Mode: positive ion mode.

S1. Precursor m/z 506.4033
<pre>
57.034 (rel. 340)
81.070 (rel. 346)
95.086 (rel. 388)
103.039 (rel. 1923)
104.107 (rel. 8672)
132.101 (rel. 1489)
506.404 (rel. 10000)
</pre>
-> Tentative formulas, best first: C27H56NO7+ (82% of fragment height). Assuming C27H56NO7+: fragments: 103.039 C4H7O3+, 95.086 C7H11+. RT 1456 s.

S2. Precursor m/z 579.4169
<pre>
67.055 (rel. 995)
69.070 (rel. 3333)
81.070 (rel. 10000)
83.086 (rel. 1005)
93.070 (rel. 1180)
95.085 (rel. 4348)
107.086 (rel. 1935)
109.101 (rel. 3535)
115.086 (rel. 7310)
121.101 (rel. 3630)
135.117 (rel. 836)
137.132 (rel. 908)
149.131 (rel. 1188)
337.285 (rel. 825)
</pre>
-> Small ions: 121.101 C9H13+, 115.086 C5H11N2O+, 109.101 C8H13+, 95.085 C7H11+, 81.070 C6H9+. RT 1455 s.

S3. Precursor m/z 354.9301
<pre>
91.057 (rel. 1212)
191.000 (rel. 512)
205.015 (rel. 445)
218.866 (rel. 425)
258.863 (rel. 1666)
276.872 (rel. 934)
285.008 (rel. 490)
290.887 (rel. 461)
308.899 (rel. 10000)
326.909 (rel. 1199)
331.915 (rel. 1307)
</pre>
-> Reads as inorganic or metal-containing ion. Estimated probability 0.80. RT 1455 s.

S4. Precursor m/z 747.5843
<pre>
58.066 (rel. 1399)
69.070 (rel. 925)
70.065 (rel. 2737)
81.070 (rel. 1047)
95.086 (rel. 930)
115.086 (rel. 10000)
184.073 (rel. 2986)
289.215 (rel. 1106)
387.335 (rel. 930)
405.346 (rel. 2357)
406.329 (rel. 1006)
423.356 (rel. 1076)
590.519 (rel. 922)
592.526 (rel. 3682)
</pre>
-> Tentative composition C44H79N2O7+. Estimated probability 0.81. RT 1460 s.

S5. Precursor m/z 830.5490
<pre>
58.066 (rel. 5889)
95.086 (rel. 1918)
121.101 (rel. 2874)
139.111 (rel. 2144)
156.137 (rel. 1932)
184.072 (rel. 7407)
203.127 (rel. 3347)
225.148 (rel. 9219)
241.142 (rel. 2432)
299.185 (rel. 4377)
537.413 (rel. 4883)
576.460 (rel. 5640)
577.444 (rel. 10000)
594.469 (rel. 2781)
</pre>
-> Small ions: 121.101 C9H13+, 95.086 C7H11+, 58.066 C3H8N+. RT 1454 s.

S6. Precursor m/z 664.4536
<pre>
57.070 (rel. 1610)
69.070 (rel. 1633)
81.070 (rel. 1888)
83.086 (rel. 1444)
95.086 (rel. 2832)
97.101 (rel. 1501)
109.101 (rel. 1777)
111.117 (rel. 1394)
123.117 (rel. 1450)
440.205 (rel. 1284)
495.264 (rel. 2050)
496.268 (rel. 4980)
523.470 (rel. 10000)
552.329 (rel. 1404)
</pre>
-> Tentative composition C42H64O4P+. The selected precursor is its M+1 isotope peak. Estimated probability 0.57. RT 1460 s.

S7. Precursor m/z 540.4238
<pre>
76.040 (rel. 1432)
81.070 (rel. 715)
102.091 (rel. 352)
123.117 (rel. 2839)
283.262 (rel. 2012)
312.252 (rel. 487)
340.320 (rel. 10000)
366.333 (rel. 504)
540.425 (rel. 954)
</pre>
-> Ion C31H58NO6+, likely [M+H]+ of C31H57NO6; structure open. Class: Fatty Acyls. Estimated probability 0.90. RT 1463 s.
Possible structures for C31H57NO6 [M+H]+ (probability): 0.22 CCCCCCCCCCCCCCCC(=O)OCCN1C(C)(C)CC(OC(=O)CCC(=O)O)CC1(C)C (in silico); 0.78 something else

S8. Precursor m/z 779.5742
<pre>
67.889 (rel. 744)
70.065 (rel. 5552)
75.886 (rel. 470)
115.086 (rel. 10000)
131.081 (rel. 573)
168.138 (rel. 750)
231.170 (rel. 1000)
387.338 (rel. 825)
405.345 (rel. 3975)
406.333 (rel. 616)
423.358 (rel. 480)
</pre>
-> Small ions: 131.081 C5H11N2O2+, 115.086 C5H11N2O+, 70.065 C4H8N+. RT 1455 s.

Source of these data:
Organism or sample type: Arcticibacterium luteifluviistationis
Instrument: Q Exactive Plus
Preparation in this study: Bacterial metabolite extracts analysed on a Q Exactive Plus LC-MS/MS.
Material: bacterial metabolite extract
Setting: Wadden Sea isolate
Project: microbeMASST submission MPI Bremen
Repository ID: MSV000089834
